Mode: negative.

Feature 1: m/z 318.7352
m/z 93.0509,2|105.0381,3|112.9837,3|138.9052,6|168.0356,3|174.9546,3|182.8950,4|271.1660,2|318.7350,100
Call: Likely inorganic or metal-containing ion. tR 15.7 min. CE 25.

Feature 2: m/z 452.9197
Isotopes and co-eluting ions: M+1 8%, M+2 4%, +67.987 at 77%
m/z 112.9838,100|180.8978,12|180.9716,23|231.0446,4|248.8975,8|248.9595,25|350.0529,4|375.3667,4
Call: Likely inorganic or metal-containing ion. tR 15.7 min. CE 25.

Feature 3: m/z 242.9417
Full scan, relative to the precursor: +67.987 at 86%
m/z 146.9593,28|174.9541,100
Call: Likely inorganic or metal-containing ion. This scan alone may not settle the call. tR 15.7 min. CE 25.

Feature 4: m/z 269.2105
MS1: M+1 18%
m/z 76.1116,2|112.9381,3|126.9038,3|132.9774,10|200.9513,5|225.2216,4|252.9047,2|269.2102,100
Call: Ion formula C16H29O3-; adduct and structure open. This scan alone may not settle the call. tR 15.7 min. CE 25.

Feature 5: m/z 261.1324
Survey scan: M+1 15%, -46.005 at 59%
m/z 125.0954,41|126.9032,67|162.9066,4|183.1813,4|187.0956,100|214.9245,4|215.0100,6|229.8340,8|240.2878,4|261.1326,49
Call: Ion formula probably C12H21O6-. This scan alone may not settle the call. tR 15.7 min. CE 25.

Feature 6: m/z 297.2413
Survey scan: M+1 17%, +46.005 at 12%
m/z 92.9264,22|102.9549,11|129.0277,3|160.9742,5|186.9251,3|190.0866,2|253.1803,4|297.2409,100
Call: Likely inorganic or metal-containing ion. tR 15.7 min. CE 25.

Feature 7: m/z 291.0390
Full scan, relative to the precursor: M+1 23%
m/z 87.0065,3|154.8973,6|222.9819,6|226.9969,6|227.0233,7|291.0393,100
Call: Likely inorganic or metal-containing ion. This scan alone may not settle the call. tR 15.7 min. CE 25.

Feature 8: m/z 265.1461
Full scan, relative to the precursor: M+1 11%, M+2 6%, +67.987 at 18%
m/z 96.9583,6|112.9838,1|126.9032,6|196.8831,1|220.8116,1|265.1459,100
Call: Likely inorganic or metal-containing ion. tR 15.7 min. CE 25.

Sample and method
Sample origin: Mus musculus
Instrument: Thermo Q Exactive Plus Orbitrap
Study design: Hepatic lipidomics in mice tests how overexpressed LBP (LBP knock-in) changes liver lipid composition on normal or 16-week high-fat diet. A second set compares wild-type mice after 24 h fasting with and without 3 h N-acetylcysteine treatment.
This injection: genotype: LBP overexpression knock-in (LBP KI/KI); treatment: high-fat diet; time: 16 weeks; method: negative mode, reversed phase C18; material: liver
Study: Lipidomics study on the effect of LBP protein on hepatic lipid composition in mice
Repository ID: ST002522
